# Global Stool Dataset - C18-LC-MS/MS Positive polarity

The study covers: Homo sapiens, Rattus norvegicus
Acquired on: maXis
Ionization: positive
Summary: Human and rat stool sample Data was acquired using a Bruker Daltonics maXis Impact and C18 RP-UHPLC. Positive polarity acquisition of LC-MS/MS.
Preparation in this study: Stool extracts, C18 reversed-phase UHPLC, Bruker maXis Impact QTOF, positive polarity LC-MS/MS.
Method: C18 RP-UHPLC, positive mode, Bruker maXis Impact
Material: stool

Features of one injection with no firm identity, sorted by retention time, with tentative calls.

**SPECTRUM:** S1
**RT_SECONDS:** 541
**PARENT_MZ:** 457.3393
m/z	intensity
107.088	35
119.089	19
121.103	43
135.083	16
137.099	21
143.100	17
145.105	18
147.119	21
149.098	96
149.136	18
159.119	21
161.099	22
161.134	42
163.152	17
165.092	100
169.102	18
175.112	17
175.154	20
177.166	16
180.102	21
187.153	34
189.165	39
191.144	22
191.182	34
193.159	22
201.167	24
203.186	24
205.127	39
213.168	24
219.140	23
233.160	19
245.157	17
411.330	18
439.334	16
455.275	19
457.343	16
Tentative composition C23H45N4O5+. This spectrum alone may not be enough to confirm it. Much of the strong signal is not assigned to this ion.

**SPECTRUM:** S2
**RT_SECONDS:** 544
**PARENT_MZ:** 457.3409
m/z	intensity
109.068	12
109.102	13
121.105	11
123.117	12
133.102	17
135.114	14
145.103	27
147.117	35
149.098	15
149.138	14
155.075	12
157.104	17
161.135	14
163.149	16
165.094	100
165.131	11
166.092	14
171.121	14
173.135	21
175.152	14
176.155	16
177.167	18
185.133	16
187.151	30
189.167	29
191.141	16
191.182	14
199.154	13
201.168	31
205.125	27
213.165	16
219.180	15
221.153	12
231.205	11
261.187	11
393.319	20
Fragments with one fitting formula: 163.149 C12H19+, 147.117 C11H15+, 123.117 C9H15+. No confident formula. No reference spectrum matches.

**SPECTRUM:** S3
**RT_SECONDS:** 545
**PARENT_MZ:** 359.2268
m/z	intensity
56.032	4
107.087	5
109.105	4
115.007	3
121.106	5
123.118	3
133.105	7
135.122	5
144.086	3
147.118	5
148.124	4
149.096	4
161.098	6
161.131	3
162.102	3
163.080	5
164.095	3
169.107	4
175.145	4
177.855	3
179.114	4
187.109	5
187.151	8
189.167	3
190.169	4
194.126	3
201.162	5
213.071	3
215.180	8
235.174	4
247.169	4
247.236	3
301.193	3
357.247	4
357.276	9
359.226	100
Tentative composition C16H31N4O5+. This spectrum alone may not be enough to confirm it.

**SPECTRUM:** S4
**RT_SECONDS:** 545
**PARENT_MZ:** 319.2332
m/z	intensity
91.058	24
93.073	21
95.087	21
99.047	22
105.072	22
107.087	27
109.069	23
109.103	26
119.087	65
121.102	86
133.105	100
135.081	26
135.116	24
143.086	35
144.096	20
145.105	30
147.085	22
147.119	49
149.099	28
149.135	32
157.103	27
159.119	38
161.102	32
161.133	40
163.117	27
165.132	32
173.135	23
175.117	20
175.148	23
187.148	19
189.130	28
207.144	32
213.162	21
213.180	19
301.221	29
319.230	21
Mass differences fit H2O to 301.221. Fragments with one fitting formula: 135.116 C10H15+. No confident formula. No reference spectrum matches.

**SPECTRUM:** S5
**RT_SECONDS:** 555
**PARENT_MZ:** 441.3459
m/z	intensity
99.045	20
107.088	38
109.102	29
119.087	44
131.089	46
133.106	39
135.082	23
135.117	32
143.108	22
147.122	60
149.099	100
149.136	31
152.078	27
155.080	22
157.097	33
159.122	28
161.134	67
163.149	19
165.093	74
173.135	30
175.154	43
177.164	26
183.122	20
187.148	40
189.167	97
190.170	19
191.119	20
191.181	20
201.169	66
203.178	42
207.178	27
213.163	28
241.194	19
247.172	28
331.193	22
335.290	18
Fragments with one fitting formula: 163.149 C12H19+, 147.122 C5H15N4O+, 135.117 C10H15+, 109.102 C8H13+. No confident formula. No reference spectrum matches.

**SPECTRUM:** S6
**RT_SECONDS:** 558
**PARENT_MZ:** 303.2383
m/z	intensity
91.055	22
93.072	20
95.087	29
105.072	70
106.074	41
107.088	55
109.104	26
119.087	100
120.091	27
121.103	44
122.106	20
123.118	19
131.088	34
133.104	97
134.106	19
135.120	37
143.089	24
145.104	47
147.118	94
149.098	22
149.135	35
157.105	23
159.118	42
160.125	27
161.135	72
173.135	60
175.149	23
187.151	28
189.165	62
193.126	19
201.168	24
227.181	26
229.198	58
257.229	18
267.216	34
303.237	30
Mass differences fit 2 H2O to 267.216. Fragments with one fitting formula: 91.055 C7H7+. No confident formula. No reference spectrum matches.

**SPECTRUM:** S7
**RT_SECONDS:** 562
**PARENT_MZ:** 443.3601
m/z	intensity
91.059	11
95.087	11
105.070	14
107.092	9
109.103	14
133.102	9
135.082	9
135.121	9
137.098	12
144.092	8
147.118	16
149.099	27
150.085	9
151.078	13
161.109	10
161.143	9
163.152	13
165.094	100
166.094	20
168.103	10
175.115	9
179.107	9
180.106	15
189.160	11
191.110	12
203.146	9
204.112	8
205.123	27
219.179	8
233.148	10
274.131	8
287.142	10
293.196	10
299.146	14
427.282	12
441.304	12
Fragments with one fitting formula: 133.102 C10H13+, 105.070 C8H9+. No confident formula. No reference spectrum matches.

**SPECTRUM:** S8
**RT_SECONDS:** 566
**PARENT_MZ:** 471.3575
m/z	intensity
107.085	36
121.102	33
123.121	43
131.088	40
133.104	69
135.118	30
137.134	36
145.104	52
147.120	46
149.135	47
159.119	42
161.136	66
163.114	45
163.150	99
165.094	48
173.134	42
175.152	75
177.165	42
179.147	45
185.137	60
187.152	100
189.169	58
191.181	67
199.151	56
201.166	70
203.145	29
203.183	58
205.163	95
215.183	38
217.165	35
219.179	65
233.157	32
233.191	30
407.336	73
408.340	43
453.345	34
Mass differences fit H2O to 453.345. Fragments with one fitting formula: 121.102 C9H13+, 107.085 C8H11+. No confident formula. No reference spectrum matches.

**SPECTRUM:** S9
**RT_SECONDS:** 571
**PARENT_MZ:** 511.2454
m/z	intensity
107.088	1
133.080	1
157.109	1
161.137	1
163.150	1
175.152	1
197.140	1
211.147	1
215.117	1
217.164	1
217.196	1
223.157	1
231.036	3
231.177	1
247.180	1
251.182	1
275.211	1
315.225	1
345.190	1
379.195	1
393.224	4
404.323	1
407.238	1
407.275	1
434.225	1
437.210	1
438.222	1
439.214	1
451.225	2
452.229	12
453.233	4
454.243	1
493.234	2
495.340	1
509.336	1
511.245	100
Mass differences fit H2O to 493.234, C2H4O2 to 451.225. No confident formula. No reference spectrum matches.

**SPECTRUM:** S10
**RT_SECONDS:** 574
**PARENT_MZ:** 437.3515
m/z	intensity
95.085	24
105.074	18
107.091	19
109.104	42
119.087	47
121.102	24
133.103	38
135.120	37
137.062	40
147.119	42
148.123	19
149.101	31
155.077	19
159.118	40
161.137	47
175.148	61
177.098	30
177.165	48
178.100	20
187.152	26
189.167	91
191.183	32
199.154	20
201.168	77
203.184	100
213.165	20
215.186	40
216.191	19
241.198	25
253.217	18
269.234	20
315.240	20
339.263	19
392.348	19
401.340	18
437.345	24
Fragments with one fitting formula: 121.102 C9H13+, 95.085 C7H11+. No confident formula. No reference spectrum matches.

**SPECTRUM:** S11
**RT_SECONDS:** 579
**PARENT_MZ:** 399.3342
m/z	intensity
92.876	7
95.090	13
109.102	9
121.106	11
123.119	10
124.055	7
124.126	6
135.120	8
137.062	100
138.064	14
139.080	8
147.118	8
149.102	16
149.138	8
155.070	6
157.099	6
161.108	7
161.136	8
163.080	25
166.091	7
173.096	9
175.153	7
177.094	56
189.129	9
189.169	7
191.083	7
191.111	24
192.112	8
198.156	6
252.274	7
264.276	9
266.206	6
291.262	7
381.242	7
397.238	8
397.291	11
Fragments with one fitting formula: 149.138 C5H17N4O+, 109.102 C8H13+. No confident formula. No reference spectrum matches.

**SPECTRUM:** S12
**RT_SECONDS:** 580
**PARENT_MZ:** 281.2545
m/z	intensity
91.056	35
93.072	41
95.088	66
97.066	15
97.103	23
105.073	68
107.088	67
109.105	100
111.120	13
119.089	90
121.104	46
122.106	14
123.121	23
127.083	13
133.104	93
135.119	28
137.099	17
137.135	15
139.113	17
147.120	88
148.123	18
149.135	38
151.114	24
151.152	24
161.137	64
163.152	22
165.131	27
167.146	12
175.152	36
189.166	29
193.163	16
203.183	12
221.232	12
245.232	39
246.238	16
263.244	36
Mass differences fit H2O to 263.244, 2 H2O to 245.232, C2H4O2 to 221.232. No confident formula. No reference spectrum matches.

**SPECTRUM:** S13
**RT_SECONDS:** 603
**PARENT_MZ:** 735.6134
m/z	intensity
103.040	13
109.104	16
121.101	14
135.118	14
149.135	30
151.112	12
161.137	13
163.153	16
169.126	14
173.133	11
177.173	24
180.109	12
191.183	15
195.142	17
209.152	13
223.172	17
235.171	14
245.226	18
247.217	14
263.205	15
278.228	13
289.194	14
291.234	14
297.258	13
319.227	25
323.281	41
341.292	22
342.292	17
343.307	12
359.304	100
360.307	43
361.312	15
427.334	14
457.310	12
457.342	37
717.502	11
Fragments with one fitting formula: 173.133 C13H17+, 151.112 C10H15O+, 121.101 C9H13+. No confident formula. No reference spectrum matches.

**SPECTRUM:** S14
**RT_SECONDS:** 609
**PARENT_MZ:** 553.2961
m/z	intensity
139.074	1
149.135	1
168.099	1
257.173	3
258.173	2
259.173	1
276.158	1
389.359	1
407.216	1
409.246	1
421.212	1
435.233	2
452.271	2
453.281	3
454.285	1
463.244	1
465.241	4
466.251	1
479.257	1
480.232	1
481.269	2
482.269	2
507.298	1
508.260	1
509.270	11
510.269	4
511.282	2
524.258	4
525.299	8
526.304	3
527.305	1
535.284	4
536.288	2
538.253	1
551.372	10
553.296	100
Mass differences fit H2O to 535.284, CO to 525.299, C2H2O to 511.282. No confident formula. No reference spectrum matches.

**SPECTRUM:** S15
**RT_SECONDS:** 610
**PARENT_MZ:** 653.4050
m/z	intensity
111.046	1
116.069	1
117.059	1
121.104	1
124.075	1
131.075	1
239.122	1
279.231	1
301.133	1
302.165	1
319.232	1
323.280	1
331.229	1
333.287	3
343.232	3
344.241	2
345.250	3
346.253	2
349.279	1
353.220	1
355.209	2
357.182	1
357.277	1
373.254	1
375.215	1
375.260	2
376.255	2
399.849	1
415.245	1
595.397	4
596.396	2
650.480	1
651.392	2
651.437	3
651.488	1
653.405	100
Fragments with one fitting formula: 116.069 C5H10NO2+. No confident formula. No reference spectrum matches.

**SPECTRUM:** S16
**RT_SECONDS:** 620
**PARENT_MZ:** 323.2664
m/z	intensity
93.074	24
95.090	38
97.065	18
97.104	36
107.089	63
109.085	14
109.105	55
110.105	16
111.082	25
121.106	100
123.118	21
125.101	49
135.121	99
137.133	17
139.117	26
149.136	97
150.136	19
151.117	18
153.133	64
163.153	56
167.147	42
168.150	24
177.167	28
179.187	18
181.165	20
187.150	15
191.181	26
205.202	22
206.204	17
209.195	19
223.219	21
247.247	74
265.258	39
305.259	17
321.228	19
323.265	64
Fragments with one fitting formula: 97.065 C6H9O+. No confident formula. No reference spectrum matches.
